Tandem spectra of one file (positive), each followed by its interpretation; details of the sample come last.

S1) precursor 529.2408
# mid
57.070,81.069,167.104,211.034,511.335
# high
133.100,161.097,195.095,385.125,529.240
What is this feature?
Tentative composition C27H38NaO9+. This scan alone may not settle the call. Observed at 580 s.
Peak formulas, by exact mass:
- 57.070 = C4H9+
- 81.069 = C6H9+
- 161.097 = C11H13O+
- 167.104 = C8H16NaO2+
- 385.125 = C19H22NaO7+ loss of C8H16O2
- 529.240 = precursor

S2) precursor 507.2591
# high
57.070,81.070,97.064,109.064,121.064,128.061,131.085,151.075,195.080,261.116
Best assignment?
Tentative composition C27H39O9+. Observed at 580 s.
Peak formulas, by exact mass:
- 57.070 = C4H9+
- 81.070 = C6H9+
- 109.064 = C7H9O+
- 121.064 = C8H9O+
- 128.061 = C10H8+•
- 131.085 = C10H11+
- 151.075 = C9H11O2+
- 195.080 = C14H11O+

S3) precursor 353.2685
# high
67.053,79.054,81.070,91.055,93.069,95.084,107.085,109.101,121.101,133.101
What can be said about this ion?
Likely the lipid MG 18:3 (C21H36O4, [M+H]+). Observed at 580 s.
Peak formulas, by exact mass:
- 67.053 = C5H7+
- 79.054 = C6H7+
- 81.070 = C6H9+
- 91.055 = C7H7+
- 93.069 = C7H9+
- 107.085 = C8H11+
- 109.101 = C8H13+
- 121.101 = C9H13+
- 133.101 = C10H13+

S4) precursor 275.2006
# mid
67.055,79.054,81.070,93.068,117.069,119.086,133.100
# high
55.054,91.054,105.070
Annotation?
Composition C18H27O2+; not identified further. This scan alone may not settle the call. Observed at 582 s.
Ranked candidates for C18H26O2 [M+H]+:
- Empenthrin, C#CC(OC(=O)C1C(C=C(C)C)C1(C)C)C(C)=CCC 10%
- Cinmethylin, Cc1ccccc1COC1CC2(C(C)C)CCC1(C)O2 7%
- something else 83%
Peak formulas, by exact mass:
- 55.054 = C4H7+
- 79.054 = C6H7+ loss of C12H20O2
- 81.070 = C6H9+ loss of C12H18O2
- 91.054 = C7H7+ loss of C11H20O2
- 105.070 = C8H9+ loss of C10H18O2
- 119.086 = C9H11+ loss of C9H16O2

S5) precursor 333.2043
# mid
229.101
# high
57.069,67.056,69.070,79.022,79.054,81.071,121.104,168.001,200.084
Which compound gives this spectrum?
By mass alone: 79.054 C6H7+, 69.070 C5H9+. Observed at 584 s.

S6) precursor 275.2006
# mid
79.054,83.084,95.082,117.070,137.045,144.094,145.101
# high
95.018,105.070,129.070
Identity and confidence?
Ion C18H27O2+, likely [M+H]+ of C18H26O2; structure open. Observed at 586 s.
Ranked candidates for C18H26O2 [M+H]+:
- Empenthrin, C#CC(OC(=O)C1C(C=C(C)C)C1(C)C)C(C)=CCC 11%
- Cinmethylin, Cc1ccccc1COC1CC2(C(C)C)CCC1(C)O2 8%
- something else 81%
Peak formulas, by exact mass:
- 79.054 = C6H7+ loss of C12H20O2
- 105.070 = C8H9+ loss of C10H18O2
- 117.070 = C9H9+ loss of C9H18O2
- 129.070 = C10H9+ loss of C8H18O2
- 145.101 = C11H13+ loss of C7H14O2

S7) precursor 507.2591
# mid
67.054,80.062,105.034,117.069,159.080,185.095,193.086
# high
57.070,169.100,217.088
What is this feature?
Composition C27H39O9+; not identified further. This scan alone may not settle the call. Observed at 588 s.
Peak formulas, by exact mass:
- 57.070 = C4H9+
- 67.054 = C5H7+
- 105.034 = C7H5O+
- 117.069 = C9H9+
- 159.080 = C11H11O+
- 169.100 = C13H13+
- 193.086 = C11H13O3+

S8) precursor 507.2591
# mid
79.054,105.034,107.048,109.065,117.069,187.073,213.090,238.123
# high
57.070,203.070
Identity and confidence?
Tentative composition C27H39O9+. Observed at 589 s.
Peak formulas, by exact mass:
- 57.070 = C4H9+
- 79.054 = C6H7+
- 105.034 = C7H5O+
- 109.065 = C7H9O+
- 117.069 = C9H9+
- 203.070 = C12H11O3+
- 213.090 = C14H13O2+

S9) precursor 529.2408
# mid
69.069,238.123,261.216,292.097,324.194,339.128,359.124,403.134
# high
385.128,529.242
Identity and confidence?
Composition C27H38NaO9+; not identified further. This scan alone may not settle the call. Observed at 589 s.

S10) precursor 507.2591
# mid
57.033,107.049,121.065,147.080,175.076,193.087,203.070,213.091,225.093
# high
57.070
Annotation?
Tentative composition C27H39O9+. Observed at 590 s.
Peak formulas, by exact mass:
- 57.033 = C3H5O+
- 57.070 = C4H9+
- 107.049 = C7H7O+
- 121.065 = C8H9O+
- 147.080 = C10H11O+
- 193.087 = C11H13O3+
- 203.070 = C12H11O3+
- 213.091 = C14H13O2+

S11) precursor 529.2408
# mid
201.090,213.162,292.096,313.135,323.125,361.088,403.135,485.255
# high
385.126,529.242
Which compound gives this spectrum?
Tentative composition C27H38NaO9+. Observed at 590 s.
Peak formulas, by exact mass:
- 201.090 = C13H13O2+
- 323.125 = C18H20NaO4+
- 361.088 = C16H18NaO8+ loss of C11H20O
- 385.126 = C19H22NaO7+ loss of C8H16O2
- 403.135 = C19H24NaO8+ loss of C8H14O
- 529.242 = precursor

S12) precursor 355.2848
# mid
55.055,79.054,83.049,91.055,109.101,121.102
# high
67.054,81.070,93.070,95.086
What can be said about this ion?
Ion C21H39O4+, likely [M+H]+ of C21H38O4; structure open. Observed at 591 s.
Peak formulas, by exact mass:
- 55.055 = C4H7+
- 67.054 = C5H7+
- 79.054 = C6H7+
- 81.070 = C6H9+
- 83.049 = C5H7O+
- 91.055 = C7H7+
- 93.070 = C7H9+
- 95.086 = C7H11+
- 109.101 = C8H13+
- 121.102 = C9H13+

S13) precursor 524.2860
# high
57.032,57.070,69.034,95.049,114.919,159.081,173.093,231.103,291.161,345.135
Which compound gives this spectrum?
Composition C27H42NO9+; not identified further. This ion alone may not settle the call. Observed at 591 s.

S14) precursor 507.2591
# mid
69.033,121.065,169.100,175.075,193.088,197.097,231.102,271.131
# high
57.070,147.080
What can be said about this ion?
Ion C27H39O9+, likely [M+H]+ of C27H38O9; structure open. Observed at 591 s.
Peak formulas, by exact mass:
- 57.070 = C4H9+
- 69.033 = C4H5O+
- 121.065 = C8H9O+
- 147.080 = C10H11O+
- 169.100 = C13H13+
- 175.075 = C11H11O2+
- 231.102 = C14H15O3+

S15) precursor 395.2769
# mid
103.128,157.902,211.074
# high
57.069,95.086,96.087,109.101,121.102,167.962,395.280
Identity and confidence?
By mass alone: 109.101 C8H13+, 95.086 C7H11+. Observed at 592 s.

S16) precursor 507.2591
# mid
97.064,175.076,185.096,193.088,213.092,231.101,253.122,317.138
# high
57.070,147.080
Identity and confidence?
Ion C27H39O9+, likely [M+H]+ of C27H38O9; structure open. Observed at 593 s.
Peak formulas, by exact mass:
- 57.070 = C4H9+
- 97.064 = C6H9O+
- 147.080 = C10H11O+
- 175.076 = C11H11O2+
- 185.096 = C13H13O+
- 213.092 = C14H13O2+
- 231.101 = C14H15O3+
- 253.122 = C17H17O2+
- 317.138 = C18H21O5+ loss of C9H18O4

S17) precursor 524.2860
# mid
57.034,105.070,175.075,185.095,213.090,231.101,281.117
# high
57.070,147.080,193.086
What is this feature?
Tentative composition C27H42NO9+. Observed at 593 s.
Peak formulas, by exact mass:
- 57.034 = C3H5O+
- 57.070 = C4H9+
- 105.070 = C8H9+
- 147.080 = C10H11O+
- 175.075 = C11H11O2+
- 193.086 = C11H13O3+
- 231.101 = C14H15O3+
- 281.117 = C18H17O3+

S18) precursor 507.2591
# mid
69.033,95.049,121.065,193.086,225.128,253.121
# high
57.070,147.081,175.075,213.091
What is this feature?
Tentative composition C27H39O9+. Observed at 594 s.
Peak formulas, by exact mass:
- 57.070 = C4H9+
- 69.033 = C4H5O+
- 95.049 = C6H7O+
- 121.065 = C8H9O+
- 147.081 = C10H11O+
- 175.075 = C11H11O2+
- 193.086 = C11H13O3+
- 213.091 = C14H13O2+
- 225.128 = C16H17O+
- 253.121 = C17H17O2+

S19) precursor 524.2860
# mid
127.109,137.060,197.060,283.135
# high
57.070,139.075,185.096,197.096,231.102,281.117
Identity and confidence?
Tentative composition C27H42NO9+. This ion alone may not settle the call. Observed at 595 s.
Peak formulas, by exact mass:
- 57.070 = C4H9+
- 137.060 = C8H9O2+
- 139.075 = C8H11O2+
- 185.096 = C13H13O+
- 197.060 = C13H9O2+
- 197.096 = C14H13O+
- 281.117 = C18H17O3+
- 283.135 = C21H17N+•

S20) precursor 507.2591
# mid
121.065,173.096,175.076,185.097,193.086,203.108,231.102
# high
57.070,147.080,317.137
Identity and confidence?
Tentative composition C27H39O9+. Observed at 595 s.
Peak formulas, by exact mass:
- 57.070 = C4H9+
- 121.065 = C8H9O+
- 147.080 = C10H11O+
- 173.096 = C12H13O+
- 175.076 = C11H11O2+
- 185.097 = C13H13O+
- 193.086 = C11H13O3+
- 231.102 = C14H15O3+
- 317.137 = C18H21O5+ loss of C9H18O4

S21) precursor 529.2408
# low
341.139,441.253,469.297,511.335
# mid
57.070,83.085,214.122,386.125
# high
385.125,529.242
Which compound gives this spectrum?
Tentative composition C27H38NaO9+. This ion alone may not settle the call. Observed at 596 s.
Peak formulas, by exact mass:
- 57.070 = C4H9+
- 83.085 = C6H11+
- 341.139 = C20H21O5+ loss of C7H17NaO4
- 385.125 = C19H22NaO7+ loss of C8H16O2
- 529.242 = precursor

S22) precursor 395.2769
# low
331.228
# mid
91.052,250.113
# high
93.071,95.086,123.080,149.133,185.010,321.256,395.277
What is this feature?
By mass alone: 123.080 C8H11O+, 95.086 C7H11+. Observed at 599 s.

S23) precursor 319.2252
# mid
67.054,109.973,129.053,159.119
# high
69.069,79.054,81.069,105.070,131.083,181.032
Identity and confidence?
By mass alone: 105.070 C8H9+, 79.054 C6H7+, 69.069 C5H9+, 67.054 C5H7+. Observed at 600 s.

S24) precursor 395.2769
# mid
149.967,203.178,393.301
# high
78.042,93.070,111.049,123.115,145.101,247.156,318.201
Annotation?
By mass alone: 145.101 C11H13+, 93.070 C7H9+. Observed at 601 s.

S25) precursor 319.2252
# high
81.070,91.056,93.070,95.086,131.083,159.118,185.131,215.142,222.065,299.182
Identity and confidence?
By mass alone: 95.086 C7H11+, 93.070 C7H9+, 81.070 C6H9+. Observed at 602 s.

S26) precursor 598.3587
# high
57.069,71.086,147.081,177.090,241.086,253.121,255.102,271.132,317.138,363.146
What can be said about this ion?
Tentative composition C31H52NO10+. Observed at 606 s.
Peak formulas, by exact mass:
- 57.069 = C4H9+
- 71.086 = C5H11+
- 147.081 = C10H11O+
- 177.090 = C11H13O2+
- 241.086 = C15H13O3+
- 253.121 = C17H17O2+
- 255.102 = C16H15O3+
- 271.132 = C17H19O3+
- 317.138 = C18H21O5+

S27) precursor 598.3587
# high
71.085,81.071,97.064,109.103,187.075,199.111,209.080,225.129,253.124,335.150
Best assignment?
Tentative composition C31H52NO10+. Observed at 607 s.
Ranked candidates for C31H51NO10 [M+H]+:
- Onnamide F, C=C1CC(OC)(C(O)C(=O)NC(OC)C2CC(OC)C(C)(C)C(CC(O)CCCC=CC=CC(=O)O)O2)OC(C)C1C 18%
- something else 82%
Peak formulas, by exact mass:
- 71.085 = C5H11+
- 81.071 = C6H9+
- 97.064 = C6H9O+
- 187.075 = C12H11O2+
- 199.111 = C14H15O+
- 209.080 = C11H13O4+

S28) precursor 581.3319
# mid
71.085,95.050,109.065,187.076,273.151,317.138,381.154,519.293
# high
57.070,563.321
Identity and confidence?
Tentative composition C31H49O10+. Observed at 609 s.
Peak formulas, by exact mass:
- 57.070 = C4H9+
- 71.085 = C5H11+
- 95.050 = C6H7O+
- 109.065 = C7H9O+
- 187.076 = C12H11O2+
- 317.138 = C18H21O5+
- 381.154 = C19H25O8+
- 519.293 = C29H43O8+ loss of C2H6O2
- 563.321 = C31H47O9+ loss of H2O

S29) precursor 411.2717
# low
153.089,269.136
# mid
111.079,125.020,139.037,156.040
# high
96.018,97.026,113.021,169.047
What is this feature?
Ion C21H40NaO6+, likely [M+Na]+ of C21H40O6; structure open. Observed at 609 s.
Peak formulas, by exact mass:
- 97.026 = C3H6NaO2+
- 111.079 = C7H11O+
- 113.021 = C3H6NaO3+
- 125.020 = C4H6NaO3+
- 139.037 = C5H8NaO3+
- 153.089 = C7H14NaO2+
- 169.047 = C6H10NaO4+
- 269.136 = C12H22NaO5+ loss of C9H18O

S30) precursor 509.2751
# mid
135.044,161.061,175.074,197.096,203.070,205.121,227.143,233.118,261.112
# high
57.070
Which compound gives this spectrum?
By mass alone: 57.070 C4H9+. Observed at 609 s.

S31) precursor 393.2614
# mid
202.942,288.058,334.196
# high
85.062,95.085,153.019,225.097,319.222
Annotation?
Tentative composition C21H38NaO5+. This ion alone may not settle the call. Observed at 610 s.

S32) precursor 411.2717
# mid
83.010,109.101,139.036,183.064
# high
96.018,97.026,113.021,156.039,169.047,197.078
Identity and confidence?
Ion C21H40NaO6+, likely [M+Na]+ of C21H40O6; structure open. Observed at 610 s.
Peak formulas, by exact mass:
- 83.010 = C2H4NaO2+
- 97.026 = C3H6NaO2+
- 109.101 = C8H13+
- 113.021 = C3H6NaO3+
- 139.036 = C5H8NaO3+
- 169.047 = C6H10NaO4+
- 197.078 = C8H14NaO4+

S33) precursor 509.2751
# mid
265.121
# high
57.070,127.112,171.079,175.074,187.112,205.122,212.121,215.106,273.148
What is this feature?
By mass alone: 127.112 C8H15O+, 57.070 C4H9+. Observed at 611 s.

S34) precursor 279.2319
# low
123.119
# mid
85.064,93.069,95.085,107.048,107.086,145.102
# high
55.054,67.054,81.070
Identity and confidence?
Ion C18H31O2+, likely [M+H]+ of C18H30O2; structure open. Class: Fatty Acyls. Observed at 611 s.
Peak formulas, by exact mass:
- 55.054 = C4H7+
- 67.054 = C5H7+
- 81.070 = C6H9+ loss of C12H22O2
- 85.064 = C5H9O+ loss of C13H22O
- 95.085 = C7H11+ loss of C11H20O2
- 107.086 = C8H11+ loss of C10H20O2
- 145.102 = C11H13+ loss of C7H18O2

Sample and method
Source: Austrobuxus carunculatus
Preparation in this study: Fruit extracted with ethyl acetate; Agilent 6540 Q-TOF LC-MS/MS, DDA, positive ionisation.
This injection: material: fruit; method: Agilent 6540 Q-TOF, DDA, positive mode; extract: ethyl acetate
Project: Austrobuxus carunculatus submission
